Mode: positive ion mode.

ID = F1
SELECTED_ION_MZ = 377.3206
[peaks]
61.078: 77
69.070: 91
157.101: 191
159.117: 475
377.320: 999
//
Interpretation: Ion formula probably C28H41+. tR 7.7 min.

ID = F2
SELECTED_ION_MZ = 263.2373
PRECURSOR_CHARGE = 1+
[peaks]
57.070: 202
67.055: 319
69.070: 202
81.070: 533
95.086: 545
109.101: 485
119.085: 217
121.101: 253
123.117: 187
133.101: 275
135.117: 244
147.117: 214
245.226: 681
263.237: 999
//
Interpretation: Losses from the precursor: H2O to 245.226. Composition C18H31O+; not identified further. Class: Fatty Acyls. tR 7.7 min.

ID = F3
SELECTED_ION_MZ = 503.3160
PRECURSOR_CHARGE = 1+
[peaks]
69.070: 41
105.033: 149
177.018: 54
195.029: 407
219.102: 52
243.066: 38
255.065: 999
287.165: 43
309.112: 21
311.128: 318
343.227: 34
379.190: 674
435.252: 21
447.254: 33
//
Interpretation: Ion formula probably C33H43O4+. tR 7.7 min.

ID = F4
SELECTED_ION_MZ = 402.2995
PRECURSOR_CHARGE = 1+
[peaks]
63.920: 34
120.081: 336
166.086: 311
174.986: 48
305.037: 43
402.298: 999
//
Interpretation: Tentatively the lipid FA 16:1 amide of phenylalanine (C25H39NO3, [M+H]+). tR 7.8 min.

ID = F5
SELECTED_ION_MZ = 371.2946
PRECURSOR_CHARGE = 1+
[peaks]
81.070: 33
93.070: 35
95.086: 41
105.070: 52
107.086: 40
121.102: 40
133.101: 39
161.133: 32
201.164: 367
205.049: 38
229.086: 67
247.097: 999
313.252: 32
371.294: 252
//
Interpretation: Composition C25H39O2+; not identified further. A better scan would help confirm this. Some main peaks are unassigned, so the spectrum may be mixed. tR 7.8 min.

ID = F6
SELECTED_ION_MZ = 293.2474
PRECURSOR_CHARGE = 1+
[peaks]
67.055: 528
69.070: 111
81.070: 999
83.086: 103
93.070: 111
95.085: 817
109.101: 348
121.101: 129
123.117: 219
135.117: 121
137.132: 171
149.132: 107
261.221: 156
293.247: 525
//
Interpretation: Losses from the precursor: CH4O to 261.221. Tentatively the lipid FA 18:3 methyl ester (C19H32O2, [M+H]+). tR 7.9 min.

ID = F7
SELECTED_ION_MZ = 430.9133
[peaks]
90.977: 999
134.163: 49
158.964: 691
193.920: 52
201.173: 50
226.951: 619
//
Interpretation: Reads as salt cluster ion (C6H6O12Na7+). tR 7.9 min.

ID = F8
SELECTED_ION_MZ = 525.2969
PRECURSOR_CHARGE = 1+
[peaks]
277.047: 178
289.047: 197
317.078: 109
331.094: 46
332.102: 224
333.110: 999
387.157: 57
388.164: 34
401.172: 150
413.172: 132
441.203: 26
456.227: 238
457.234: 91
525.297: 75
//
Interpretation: Likely formula C33H42O4 ([M+Na]+, ion C33H42NaO4+). tR 8.0 min.

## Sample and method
Source given for the study: environmental samples
Acquired on: Q Exactive
Sample: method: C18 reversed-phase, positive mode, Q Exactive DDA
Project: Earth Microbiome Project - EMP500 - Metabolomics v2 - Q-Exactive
